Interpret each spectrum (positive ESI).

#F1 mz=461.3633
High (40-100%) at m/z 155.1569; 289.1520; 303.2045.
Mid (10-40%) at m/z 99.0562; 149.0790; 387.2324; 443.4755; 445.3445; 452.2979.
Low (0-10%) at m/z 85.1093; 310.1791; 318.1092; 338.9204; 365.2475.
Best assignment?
Best ion formula, uncertain: C29H49O4+. A better scan would help confirm this. Much of the strong signal is not assigned to this ion. RT 48.4 min.

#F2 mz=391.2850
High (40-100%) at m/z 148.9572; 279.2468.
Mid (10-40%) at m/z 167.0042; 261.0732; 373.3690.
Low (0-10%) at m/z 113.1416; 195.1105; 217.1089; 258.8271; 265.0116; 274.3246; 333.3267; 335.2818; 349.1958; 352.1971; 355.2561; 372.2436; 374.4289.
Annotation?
Best ion formula, uncertain: C24H39O4+. A better scan would help confirm this. Much of the strong signal is not assigned to this ion. RT 48.4 min.

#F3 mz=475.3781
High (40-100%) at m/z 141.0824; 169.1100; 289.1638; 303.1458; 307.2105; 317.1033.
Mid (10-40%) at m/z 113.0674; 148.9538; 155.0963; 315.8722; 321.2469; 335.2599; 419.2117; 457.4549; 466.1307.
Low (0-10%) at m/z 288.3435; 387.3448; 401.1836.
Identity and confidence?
Best ion formula, uncertain: C30H51O4+. A better scan would help confirm this. Much of the strong signal is not assigned to this ion. RT 49.2 min.

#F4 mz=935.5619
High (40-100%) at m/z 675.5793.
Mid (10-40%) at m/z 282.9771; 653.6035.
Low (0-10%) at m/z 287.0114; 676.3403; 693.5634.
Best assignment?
Best ion formula, uncertain: C49H85NaO13P+. Estimated probability 0.54. RT 47.4 min.
Fragment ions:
- 653.6035: C48H77+

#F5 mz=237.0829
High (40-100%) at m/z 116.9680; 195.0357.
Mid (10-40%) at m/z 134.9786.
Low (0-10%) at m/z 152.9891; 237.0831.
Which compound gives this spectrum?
Probably not a sample metabolite as such: calcium adduct ion, CaC8H21O3S+. Estimated probability 0.93. RT 49.5 min.

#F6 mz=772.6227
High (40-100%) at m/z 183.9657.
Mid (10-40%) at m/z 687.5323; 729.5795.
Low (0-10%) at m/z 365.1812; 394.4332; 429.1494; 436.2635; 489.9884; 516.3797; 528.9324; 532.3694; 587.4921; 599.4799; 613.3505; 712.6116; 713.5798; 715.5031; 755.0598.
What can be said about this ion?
Best ion formula, uncertain: C44H87NO7P+. RT 49.4 min.

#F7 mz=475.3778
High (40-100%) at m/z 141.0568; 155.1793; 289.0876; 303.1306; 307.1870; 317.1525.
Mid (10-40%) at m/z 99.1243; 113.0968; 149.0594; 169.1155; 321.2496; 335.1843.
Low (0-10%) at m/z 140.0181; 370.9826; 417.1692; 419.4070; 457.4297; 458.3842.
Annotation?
Low-mass fragments fit 155.1793 C11H23+, 113.0968 C7H13O+. No confident formula. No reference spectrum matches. RT 48.0 min.

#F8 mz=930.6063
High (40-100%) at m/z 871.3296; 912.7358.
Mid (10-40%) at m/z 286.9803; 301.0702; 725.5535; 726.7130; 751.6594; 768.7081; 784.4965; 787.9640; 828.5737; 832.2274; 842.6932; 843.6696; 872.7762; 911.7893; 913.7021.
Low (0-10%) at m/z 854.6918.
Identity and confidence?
Best ion formula, uncertain: C49H89NO13P+. Much of the strong signal is not assigned to this ion. RT 48.8 min.

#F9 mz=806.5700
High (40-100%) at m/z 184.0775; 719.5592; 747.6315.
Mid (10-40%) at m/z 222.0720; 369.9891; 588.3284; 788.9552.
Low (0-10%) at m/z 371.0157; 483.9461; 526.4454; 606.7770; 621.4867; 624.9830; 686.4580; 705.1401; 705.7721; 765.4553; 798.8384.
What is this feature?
Best ion formula, uncertain: C46H81NO8P+. RT 48.2 min.

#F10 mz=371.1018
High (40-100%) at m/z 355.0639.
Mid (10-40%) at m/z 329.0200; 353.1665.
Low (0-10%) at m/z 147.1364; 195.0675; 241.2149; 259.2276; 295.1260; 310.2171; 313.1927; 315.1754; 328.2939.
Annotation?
Reads as siloxane background ion. A better scan would help confirm this. Estimated probability 0.93. RT 47.6 min.

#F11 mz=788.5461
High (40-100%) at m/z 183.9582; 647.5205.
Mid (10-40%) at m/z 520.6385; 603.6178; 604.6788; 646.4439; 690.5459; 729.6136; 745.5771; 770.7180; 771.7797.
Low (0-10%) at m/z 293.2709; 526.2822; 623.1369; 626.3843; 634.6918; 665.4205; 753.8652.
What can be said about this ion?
Best ion formula, uncertain: C42H79NO10P+. A better scan would help confirm this. RT 48.2 min.

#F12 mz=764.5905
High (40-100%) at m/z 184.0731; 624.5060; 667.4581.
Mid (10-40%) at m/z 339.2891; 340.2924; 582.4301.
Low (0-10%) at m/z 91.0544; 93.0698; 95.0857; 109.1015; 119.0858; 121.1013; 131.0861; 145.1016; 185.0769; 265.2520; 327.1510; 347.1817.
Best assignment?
Low-mass fragments fit 121.1013 C9H13+, 119.0858 C9H11+, 109.1015 C8H13+, 95.0857 C7H11+, 91.0544 C7H7+. No confident formula. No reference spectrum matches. RT 49.7 min.

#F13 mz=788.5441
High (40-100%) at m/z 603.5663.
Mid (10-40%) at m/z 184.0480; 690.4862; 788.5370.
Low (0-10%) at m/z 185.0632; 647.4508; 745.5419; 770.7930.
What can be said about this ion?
Best ion formula, uncertain: C42H79NO10P+. A better scan would help confirm this. RT 49.2 min.

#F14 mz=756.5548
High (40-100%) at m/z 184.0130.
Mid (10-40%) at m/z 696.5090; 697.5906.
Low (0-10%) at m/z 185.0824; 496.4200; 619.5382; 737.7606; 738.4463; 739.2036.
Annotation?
Best ion formula, uncertain: C42H79NO8P+. Estimated probability 0.71. RT 49.3 min.
Fragment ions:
- 696.5090: C40H73O7P+•

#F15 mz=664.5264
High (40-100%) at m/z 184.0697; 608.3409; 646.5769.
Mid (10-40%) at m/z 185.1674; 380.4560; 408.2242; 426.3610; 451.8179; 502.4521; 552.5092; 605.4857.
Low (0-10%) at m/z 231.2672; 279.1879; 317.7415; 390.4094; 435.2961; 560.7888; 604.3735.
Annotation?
Best ion formula, uncertain: C36H75NO7P+. RT 48.1 min.

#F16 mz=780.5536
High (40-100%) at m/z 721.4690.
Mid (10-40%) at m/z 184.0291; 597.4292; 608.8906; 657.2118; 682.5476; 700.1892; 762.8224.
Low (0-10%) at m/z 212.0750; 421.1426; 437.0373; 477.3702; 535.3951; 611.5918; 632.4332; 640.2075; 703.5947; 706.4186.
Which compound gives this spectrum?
Best ion formula, uncertain: C44H79NO8P+. RT 48.2 min.

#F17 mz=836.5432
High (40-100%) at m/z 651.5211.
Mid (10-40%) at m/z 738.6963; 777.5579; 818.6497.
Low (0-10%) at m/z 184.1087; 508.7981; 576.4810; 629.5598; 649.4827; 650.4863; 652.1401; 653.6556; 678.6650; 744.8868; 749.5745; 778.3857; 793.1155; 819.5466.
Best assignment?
Ion formula C46H79NO10P+; adduct and structure open. Class: Glycerophospholipids. A better scan would help confirm this. Estimated probability 0.98. RT 49.2 min.
Fragment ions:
- 651.5211: C39H71O7+
- 184.1087: C6H19NO3P+

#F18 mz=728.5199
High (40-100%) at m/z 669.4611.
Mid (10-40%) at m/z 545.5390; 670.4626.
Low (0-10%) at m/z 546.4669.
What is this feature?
Ion formula C38H76NNaO8P+; adduct and structure open. A better scan would help confirm this. Much of the strong signal is not assigned to this ion. RT 49.7 min.

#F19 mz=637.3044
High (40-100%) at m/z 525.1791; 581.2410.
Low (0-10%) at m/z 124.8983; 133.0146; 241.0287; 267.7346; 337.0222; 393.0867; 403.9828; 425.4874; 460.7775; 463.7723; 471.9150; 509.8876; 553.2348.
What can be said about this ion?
Mass differences fit C4H8 to 581.2410. No confident formula. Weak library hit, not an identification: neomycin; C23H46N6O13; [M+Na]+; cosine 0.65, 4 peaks. RT 48.7 min.

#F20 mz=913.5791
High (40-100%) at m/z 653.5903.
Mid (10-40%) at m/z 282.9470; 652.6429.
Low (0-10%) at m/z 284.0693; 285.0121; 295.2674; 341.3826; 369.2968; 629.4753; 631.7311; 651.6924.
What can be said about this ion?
Best ion formula, uncertain: C49H86O13P+. A better scan would help confirm this. RT 49.0 min.

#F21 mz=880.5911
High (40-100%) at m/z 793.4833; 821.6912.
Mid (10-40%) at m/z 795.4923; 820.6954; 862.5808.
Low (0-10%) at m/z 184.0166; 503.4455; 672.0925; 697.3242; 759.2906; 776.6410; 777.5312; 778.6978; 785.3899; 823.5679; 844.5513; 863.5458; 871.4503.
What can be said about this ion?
Best ion formula, uncertain: C45H87NO13P+. RT 47.5 min.

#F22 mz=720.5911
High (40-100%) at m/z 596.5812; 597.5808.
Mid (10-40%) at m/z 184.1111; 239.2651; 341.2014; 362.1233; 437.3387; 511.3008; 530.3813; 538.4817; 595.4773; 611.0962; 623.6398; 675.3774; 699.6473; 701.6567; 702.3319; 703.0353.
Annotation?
Best ion formula, uncertain: C40H83NO7P+. RT 47.6 min.

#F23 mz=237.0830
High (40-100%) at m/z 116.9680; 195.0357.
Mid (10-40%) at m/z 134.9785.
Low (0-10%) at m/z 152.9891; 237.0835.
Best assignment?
Probably not a sample metabolite as such: calcium adduct ion, CaC8H21O3S+. Estimated probability 0.93. RT 47.4 min.

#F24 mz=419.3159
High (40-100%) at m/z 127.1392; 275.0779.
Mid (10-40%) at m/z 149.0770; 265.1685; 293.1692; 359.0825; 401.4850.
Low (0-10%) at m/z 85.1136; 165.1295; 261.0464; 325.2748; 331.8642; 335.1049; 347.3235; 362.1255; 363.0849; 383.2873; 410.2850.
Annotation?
Ion formula C26H43O4+; adduct and structure open. A better scan would help confirm this. Much of the strong signal is not assigned to this ion. RT 47.5 min.

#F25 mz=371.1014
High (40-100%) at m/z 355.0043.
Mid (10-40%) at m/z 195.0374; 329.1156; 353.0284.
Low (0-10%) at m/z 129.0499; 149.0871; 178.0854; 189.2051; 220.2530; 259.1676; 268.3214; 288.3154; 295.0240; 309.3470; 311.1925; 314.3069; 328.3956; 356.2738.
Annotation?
Reads as siloxane background ion. A better scan would help confirm this. Estimated probability 0.93. RT 49.5 min.

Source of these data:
Organism or sample type: Homo sapiens
MS platform: LTQ Orbitrap Velos
Study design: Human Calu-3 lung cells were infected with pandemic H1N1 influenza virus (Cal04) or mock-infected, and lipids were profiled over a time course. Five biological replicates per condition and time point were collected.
Run details: method: lipidomics LC-MS/MS, positive mode, C18 column, LTQ Orbitrap Velos; treatment: mock infection; extract: MPLEx chloroform/methanol, organic phase (lipids); strain: Calu-3; material: cultured lung cells, lipid extract; time: 0 h
Dataset: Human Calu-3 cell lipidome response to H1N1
Tags: omics, lipidomics, H7N9
